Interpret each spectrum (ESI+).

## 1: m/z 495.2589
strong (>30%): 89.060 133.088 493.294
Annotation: Ion formula probably C26H39O9+. A better scan would help confirm this. Eluted at 4.4 min.

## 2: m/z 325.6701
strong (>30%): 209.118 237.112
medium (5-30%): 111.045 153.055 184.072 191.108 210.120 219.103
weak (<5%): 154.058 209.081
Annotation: Small ions: 111.045 C6H7O2+. Eluted at 6.7 min.

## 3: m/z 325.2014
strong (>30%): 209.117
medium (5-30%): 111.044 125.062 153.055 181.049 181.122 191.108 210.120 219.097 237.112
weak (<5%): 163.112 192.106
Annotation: Likely formula C18H28O5 ([M+H]+, ion C18H29O5+). Eluted at 6.7 min.
Peak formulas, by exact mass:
m/z 111.044 C6H7O2+
m/z 153.055 C8H9O3+ (loss of C10H20O2)
m/z 163.112 C11H15O+ (loss of C7H14O4)
m/z 181.049 C9H9O4+ (loss of C9H20O)
m/z 181.122 C11H17O2+ (loss of C7H12O3)
m/z 191.108 C12H15O2+ (loss of C6H14O3)
m/z 209.117 C12H17O3+ (loss of C6H12O2)
m/z 237.112 C13H17O4+ (loss of C5H12O)

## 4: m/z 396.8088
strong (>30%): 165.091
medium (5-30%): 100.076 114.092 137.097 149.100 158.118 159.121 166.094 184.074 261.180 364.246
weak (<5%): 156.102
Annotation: Small ions: 158.118 C8H16NO2+, 137.097 C9H13O+, 100.076 C5H10NO+. Eluted at 7.8 min.

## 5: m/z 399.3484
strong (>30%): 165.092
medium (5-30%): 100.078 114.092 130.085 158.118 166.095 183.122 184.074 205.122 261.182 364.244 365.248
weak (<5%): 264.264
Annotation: Small ions: 165.092 C10H13O2+, 158.118 C8H16NO2+, 114.092 C6H12NO+. Eluted at 7.8 min.

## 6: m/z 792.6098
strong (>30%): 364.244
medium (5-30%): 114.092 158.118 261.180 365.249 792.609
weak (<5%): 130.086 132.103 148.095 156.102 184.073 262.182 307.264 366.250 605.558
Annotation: Small ions: 158.118 C8H16NO2+, 114.092 C6H12NO+. Eluted at 7.8 min.

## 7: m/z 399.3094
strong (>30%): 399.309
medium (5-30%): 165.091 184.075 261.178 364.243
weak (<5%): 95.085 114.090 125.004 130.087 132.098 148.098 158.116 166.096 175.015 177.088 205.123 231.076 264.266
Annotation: Small ions: 130.087 C6H12NO2+, 95.085 C7H11+. Eluted at 8.2 min.

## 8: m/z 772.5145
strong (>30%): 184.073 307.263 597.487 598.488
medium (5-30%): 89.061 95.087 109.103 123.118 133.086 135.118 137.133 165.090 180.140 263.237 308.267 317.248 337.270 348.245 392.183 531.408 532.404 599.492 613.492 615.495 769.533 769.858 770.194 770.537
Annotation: Likely the lipid PS 35:3 (C41H74NO10P, [M+H]+). Eluted at 9.1 min.
Peak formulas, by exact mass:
m/z 95.087 C7H11+
m/z 135.118 C10H15+
m/z 137.133 C10H17+
m/z 184.073 C5H15NO4P+
m/z 317.248 C21H33O2+

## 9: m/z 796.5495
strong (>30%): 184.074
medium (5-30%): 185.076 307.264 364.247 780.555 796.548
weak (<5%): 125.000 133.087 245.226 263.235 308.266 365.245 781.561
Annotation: Likely formula C44H78NO9P ([M+H]+, ion C44H79NO9P+). Eluted at 9.4 min.
Peak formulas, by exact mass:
m/z 184.074 C5H15NO4P+
m/z 796.548 C44H79NO9P+ (precursor)

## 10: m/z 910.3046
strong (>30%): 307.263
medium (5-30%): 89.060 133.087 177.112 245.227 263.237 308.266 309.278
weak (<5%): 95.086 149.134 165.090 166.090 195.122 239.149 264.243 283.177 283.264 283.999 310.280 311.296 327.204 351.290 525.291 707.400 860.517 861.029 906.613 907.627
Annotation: Small ions: 89.060 C4H9O2+. Eluted at 9.6 min.

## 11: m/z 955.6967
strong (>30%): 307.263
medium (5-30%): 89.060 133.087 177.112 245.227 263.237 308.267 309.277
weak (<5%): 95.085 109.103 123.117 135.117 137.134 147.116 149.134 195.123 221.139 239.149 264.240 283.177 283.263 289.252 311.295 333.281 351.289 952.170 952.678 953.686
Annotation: Small ions: 89.060 C4H9O2+. Eluted at 9.7 min.

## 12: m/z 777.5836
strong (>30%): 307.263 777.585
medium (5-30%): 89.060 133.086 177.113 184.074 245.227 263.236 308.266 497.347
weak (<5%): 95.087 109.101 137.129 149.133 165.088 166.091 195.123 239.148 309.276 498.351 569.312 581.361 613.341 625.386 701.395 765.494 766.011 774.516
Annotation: Small ions: 89.060 C4H9O2+. Eluted at 10.0 min.

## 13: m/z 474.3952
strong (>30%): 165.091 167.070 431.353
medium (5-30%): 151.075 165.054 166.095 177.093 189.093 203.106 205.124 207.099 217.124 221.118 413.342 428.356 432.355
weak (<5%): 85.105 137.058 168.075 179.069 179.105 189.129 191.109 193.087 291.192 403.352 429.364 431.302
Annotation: Ranked ion formulas (unconfirmed): C30H52NO3+ (46% of fragment height). If right, neutral C30H51NO3, [M+H]+. Assuming C30H52NO3+: fragment formulas: 431.353 C28H47O3+, 413.342 C28H45O2+, 221.118 C13H17O3+, 217.124 C14H17O2+, 205.124 C13H17O2+, 203.106 C13H15O2+, 189.129 C13H17O+, 167.070 C9H11O3+, 165.091 C10H13O2+, 165.054 C9H9O3+, 151.075 C9H11O2+. Eluted at 10.6 min.

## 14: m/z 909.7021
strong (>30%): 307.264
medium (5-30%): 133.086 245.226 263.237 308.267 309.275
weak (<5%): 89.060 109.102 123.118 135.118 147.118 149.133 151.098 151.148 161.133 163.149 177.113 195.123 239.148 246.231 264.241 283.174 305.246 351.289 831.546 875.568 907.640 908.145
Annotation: Ion formula probably C50H99N2NaO8P+. Another ion of the same compound would help confirm this. Eluted at 10.8 min.
Peak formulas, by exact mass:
m/z 195.123 C8H19O5+

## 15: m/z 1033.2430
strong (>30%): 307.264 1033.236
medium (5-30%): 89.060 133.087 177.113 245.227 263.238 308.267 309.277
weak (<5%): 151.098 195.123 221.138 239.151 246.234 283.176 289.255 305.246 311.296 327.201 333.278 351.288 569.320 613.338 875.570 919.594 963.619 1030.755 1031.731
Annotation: Small ions: 89.060 C4H9O2+. Eluted at 10.8 min.

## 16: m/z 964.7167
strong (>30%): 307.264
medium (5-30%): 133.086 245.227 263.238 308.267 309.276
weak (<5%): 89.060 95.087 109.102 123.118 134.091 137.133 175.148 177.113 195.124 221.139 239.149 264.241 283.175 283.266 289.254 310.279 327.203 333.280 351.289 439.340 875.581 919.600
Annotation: Ion formula probably C48H102NO17+. This spectrum alone may not be enough to confirm it. Eluted at 10.9 min.
Peak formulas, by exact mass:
m/z 89.060 C4H9O2+
m/z 195.124 C8H19O5+
Possible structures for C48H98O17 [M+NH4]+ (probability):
CC(O)COC(C)COC(C)COC(C)COC(C)COC(C)COC(C)COC(C)COC(C)COC(C)COC(C)COC(C)COC(C)COC(C)COC(C)COC(C)CO (0.45)
something else (0.55)

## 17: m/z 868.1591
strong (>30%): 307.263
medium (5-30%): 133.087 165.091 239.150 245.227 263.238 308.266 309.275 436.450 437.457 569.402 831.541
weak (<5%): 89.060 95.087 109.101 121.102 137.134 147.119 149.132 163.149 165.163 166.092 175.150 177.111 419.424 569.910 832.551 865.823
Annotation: Small ions: 165.091 C10H13O2+. Eluted at 11.0 min.

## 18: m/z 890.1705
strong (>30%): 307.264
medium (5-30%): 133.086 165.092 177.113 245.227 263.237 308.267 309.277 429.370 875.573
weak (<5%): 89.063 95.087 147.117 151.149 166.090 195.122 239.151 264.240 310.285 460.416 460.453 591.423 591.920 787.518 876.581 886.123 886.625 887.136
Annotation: Small ions: 165.092 C10H13O2+. Eluted at 11.1 min.

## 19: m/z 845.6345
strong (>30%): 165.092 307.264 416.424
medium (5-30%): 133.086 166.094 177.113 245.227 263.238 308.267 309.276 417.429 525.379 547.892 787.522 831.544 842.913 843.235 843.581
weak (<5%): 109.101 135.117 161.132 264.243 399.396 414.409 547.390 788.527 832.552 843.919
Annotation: Small ions: 165.092 C10H13O2+. Eluted at 11.1 min.

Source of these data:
Source given for the study: food metagenome
MS platform: maXis
Food category: beverage_nonalcoholic
Material: beverage
Method: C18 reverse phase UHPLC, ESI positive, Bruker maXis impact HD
Setting: liquid
Extract: ethanol-water (9:1)
Study: GFOP - Food - Beverage - Data set 1
Keywords: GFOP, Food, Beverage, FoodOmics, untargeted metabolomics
